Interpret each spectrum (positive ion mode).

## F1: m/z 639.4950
{"Mz": [264.2725, 283.2647, 311.2964, 337.2748, 639.4963], "RelativeIntensity": [4, 3, 6, 6, 100], "assignment": ["", "C18H35O2+", "C20H39O2+", "", "C39H68NaO5+ (precursor)"]}
Interpretation: Best ion formula, uncertain: C39H68NaO5+. Retention time: 11.6 min.

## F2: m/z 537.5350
{"Mz": [281.2960, 282.2798, 283.2831, 284.2860, 299.3060, 300.3095, 537.5363], "RelativeIntensity": [15, 100, 19, 2, 22, 3, 4], "assignment": ["C18H37N2+", "C18H36NO+", "", "", "C18H39N2O+", "", "C34H69N2O2+ (precursor)"]}
Interpretation: Tentatively N-[2-(hexadecanoylamino)ethyl]hexadecanamide, CCCCCCCCCCCCCCCC(=O)NCCNC(=O)CCCCCCCCCCCCCCC or a related isomer (C34H68N2O2, [M+H]+). (p = 0.68). Retention time: 12.0 min.
Ranked candidates for C34H68N2O2 [M+H]+: N-[2-(hexadecanoylamino)ethyl]hexadecanamide, CCCCCCCCCCCCCCCC(=O)NCCNC(=O)CCCCCCCCCCCCCCC 0.68 | none of these 0.32

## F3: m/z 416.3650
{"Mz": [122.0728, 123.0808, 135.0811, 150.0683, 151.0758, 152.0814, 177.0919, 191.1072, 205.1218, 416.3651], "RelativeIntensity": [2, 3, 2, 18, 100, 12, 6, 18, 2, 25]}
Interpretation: Formula candidates: C26H46N3O+ 0.55. If right, neutral C26H45N3O, [M+H]+. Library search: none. Retention time: 10.8 min.

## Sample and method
Source given for the study: food metagenome
MS platform: maXis
Preparation in this study: Standard ethanol extraction of food; C18 reversed-phase UHPLC; Bruker maXis Impact qTOF, positive polarity LC-MS/MS.
Extract: ethanol
Method: C18 UHPLC, positive mode, maXis Impact
Material: strawberry
Project: GFOP - Food - plate25 complex mixed
Keywords: GFOP, Food, complex
Repository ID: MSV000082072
